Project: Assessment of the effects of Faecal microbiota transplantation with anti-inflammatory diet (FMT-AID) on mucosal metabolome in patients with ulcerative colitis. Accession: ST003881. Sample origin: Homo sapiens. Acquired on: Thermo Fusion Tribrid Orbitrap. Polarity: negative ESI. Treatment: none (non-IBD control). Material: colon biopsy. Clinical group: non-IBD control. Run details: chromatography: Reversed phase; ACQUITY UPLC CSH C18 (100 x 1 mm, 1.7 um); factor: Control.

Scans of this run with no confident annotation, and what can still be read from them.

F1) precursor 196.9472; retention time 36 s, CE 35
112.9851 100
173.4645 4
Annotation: Probably not a sample metabolite as such: salt cluster ion, C3H3O6NaK-. (p = 0.97)

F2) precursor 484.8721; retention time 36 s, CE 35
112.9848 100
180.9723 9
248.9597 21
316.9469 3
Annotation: Probably not a sample metabolite as such: salt cluster ion, C7H7O14Na4K2-. (p = 0.78)

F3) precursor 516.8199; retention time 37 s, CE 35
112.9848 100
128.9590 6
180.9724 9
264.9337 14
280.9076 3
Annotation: Likely inorganic or metal-containing ion. (p = 0.80)

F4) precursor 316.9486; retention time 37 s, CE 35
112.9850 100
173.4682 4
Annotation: Probably not a sample metabolite as such: salt cluster ion, C5HO6F6Na2-. (p = 0.95)

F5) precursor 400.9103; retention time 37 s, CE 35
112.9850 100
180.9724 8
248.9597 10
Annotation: Probably not a sample metabolite as such: salt cluster ion, C6O6F9NaK-. (p = 0.94)

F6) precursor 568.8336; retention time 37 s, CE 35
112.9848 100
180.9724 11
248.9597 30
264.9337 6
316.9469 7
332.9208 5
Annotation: Likely inorganic or metal-containing ion. (p = 0.80)

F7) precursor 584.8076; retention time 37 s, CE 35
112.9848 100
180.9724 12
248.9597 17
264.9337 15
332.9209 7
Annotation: Likely inorganic or metal-containing ion. (p = 0.80)

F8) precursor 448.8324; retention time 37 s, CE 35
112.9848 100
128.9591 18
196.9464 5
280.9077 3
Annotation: Likely inorganic or metal-containing ion. (p = 0.80)

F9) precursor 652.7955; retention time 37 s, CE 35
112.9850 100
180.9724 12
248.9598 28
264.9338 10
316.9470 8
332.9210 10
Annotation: Likely inorganic or metal-containing ion. (p = 0.80)

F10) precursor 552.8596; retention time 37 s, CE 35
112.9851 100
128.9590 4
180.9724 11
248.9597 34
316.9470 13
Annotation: Likely inorganic or metal-containing ion. (p = 0.80)

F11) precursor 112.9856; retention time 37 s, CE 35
55.8673 6
58.5329 6
67.1662 7
72.7654 7
78.5965 6
84.9903 100 CF3O-
112.9851 59 C2F3O2- (precursor)
Annotation: Likely formula C2HF3O2 ([M-H]-, ion C2F3O2-). A better scan would help confirm this. (p = 0.77).
Ranked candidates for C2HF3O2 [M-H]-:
- 26% Trifluoroacetic acid, O=C(O)C(F)(F)F
- 74% other

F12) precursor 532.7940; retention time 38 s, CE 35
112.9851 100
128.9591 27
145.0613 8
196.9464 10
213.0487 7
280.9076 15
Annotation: Likely inorganic or metal-containing ion. (p = 0.80)

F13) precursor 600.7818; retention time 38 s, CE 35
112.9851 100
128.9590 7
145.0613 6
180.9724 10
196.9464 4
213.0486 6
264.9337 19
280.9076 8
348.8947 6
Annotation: Likely inorganic or metal-containing ion. (p = 0.80)

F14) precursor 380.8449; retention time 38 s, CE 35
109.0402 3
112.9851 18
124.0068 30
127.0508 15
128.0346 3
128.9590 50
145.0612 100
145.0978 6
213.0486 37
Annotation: No annotation.

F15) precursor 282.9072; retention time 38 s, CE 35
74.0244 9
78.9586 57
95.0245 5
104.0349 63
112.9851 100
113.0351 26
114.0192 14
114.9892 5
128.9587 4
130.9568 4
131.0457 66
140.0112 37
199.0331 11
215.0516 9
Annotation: Unassigned.

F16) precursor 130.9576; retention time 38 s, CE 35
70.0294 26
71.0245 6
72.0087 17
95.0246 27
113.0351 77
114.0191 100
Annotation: Unknown. The spectrum may be mixed.

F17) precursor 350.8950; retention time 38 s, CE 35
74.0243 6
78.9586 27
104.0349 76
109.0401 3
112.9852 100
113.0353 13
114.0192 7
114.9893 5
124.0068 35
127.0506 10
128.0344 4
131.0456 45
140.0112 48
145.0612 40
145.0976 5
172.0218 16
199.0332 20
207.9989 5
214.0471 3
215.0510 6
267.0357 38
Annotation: Unassigned.

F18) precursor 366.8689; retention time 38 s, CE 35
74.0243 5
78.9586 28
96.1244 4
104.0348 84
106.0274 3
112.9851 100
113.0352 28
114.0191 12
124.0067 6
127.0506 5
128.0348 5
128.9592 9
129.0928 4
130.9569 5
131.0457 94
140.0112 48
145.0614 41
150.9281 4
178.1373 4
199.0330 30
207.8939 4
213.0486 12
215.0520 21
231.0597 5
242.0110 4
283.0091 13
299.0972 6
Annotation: No confident match or formula.

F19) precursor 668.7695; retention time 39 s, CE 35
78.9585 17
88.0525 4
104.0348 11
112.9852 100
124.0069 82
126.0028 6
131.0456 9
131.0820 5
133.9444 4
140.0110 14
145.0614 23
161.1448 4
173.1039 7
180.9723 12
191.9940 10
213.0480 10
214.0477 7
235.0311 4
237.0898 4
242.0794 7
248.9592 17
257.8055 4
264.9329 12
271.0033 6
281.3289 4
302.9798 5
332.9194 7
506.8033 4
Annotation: Likely inorganic or metal-containing ion. A better scan would help confirm this. (p = 0.78)
